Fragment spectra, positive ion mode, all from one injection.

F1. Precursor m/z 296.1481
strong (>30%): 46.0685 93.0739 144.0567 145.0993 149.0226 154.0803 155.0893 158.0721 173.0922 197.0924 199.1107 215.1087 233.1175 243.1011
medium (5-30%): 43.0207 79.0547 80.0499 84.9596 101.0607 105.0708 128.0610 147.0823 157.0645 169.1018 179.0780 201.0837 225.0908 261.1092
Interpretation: Best ion formula, uncertain: C15H22NO5+. RT 2.5 min.

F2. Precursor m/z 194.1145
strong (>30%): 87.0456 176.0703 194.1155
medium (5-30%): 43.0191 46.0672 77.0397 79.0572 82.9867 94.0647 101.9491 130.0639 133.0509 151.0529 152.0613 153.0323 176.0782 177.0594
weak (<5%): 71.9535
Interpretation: Composition C9H17NNaO2+; not identified further. Another ion of the same compound would help confirm this. RT 2.7 min.

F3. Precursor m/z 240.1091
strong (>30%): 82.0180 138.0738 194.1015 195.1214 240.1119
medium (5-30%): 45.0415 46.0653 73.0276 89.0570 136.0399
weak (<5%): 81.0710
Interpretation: Small ions: 73.0276 C3H5O2+, 46.0653 C2H8N+. Formula: undetermined. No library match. RT 2.8 min.

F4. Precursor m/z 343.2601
strong (>30%): 109.1012 [C8H13+] 155.1065 [C9H15O2+] 172.1328 [C9H18NO2+]
medium (5-30%): 67.0553 [C5H7+] 119.0840
weak (<5%): 95.0891 137.0959 [C9H13O+]
Interpretation: Best ion formula, uncertain: C18H35N2O4+. Confidence 0.83. RT 2.8 min.

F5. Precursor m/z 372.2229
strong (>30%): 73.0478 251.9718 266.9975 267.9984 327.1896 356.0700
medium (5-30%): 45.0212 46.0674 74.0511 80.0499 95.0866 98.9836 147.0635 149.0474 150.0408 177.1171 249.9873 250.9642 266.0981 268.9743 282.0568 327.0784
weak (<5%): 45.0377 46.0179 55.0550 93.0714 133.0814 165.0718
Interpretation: Small ions: 95.0866 C7H11+, 80.0499 C5H6N+. Formula: undetermined. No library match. RT 3.2 min.

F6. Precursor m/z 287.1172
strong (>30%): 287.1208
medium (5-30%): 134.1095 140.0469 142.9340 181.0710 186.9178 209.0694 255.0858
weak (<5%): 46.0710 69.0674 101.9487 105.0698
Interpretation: Precursor loses C6H6 to 209.0694. Small ions: 105.0698 C8H9+. Formula: undetermined. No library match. RT 3.3 min.

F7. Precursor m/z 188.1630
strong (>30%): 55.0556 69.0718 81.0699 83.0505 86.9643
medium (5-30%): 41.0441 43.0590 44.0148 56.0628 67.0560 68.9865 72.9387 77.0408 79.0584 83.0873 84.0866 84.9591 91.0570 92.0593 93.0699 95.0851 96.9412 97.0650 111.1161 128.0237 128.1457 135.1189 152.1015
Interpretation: Small ions: 111.1161 C8H15+. Formula: undetermined. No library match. RT 3.3 min.

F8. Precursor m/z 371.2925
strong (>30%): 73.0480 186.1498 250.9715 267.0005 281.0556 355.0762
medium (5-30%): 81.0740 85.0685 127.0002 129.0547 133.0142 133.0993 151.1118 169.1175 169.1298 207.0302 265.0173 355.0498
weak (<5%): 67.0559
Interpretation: Reads as siloxane background ion. Confidence 0.95. RT 3.5 min.

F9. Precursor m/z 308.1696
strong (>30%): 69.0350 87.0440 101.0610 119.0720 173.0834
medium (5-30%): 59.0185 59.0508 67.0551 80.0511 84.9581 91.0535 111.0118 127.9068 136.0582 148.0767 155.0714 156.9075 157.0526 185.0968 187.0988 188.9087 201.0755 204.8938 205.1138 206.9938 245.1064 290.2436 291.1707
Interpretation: Composition C13H26NO7+; not identified further. This scan alone may not settle the call. RT 3.6 min.

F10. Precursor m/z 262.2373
strong (>30%): 200.2015 [C12H26NO+ (C2H6O2 lost)] 262.2368 [precursor]
medium (5-30%): 70.0657 [C4H8N+] 88.0755 [C4H10NO+] 102.0913 [C5H12NO+] 130.9763 202.8943 244.2303
weak (<5%): 41.0406 43.0574 46.0680 57.0713 72.9372 79.0559 84.9611 171.1203 174.0875
Interpretation: Best ion formula, uncertain: C14H32NO3+. The call may need more than this one scan. Confidence 0.78. RT 3.7 min.
Possible structures for C14H31NO3 [M+H]+ (probability): N,N-bis(2-hydroxyethyl)decan-1-amine oxide, CCCCCCCCCC[N+]([O-])(CCO)CCO, p=0.35 | not listed, p=0.65

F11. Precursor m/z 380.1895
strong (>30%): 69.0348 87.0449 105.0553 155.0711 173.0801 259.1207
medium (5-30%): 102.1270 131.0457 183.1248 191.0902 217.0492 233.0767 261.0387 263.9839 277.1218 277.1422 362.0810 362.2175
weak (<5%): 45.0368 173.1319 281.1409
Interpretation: Small ions: 155.0711 C8H11O3+, 105.0553 C4H9O3+, 102.1270 C6H16N+, 87.0449 C4H7O2+. Formula: undetermined. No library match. RT 3.8 min.

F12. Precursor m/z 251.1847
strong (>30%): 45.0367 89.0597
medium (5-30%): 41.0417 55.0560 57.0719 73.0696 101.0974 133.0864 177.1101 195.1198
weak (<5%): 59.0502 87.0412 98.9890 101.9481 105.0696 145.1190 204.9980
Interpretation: Tentatively Tetraethyleneglycol monobutyl ether, CCCCOCCOCCOCCOCCO or a related isomer (C12H26O5, [M+H]+). RT 3.8 min.

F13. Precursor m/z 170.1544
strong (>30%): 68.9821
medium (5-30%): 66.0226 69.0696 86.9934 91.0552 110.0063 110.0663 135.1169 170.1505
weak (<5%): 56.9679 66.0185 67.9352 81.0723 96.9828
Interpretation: Composition C10H20NO+; not identified further. Some main peaks are unassigned, so the spectrum may be mixed. RT 3.9 min.

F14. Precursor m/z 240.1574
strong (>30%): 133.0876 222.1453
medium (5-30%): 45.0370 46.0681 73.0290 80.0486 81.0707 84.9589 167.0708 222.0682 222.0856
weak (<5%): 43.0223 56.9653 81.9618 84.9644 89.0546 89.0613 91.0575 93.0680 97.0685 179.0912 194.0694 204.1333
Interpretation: Small ions: 73.0290 C3H5O2+. Formula: undetermined. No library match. RT 4.1 min.

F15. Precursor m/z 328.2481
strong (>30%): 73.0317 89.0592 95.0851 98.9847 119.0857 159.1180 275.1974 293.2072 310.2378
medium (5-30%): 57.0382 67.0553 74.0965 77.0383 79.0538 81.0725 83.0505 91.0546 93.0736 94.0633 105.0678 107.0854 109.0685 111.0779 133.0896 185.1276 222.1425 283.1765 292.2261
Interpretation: Best ion formula, uncertain: C18H34NO4+. RT 4.2 min.

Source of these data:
Source given for the study: unidentified soil organisms
MS platform: TripleTOF 5600
Run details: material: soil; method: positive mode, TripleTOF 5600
Project: Nitrogen deposition soil samples
Keywords: untargeted soil metabolomics
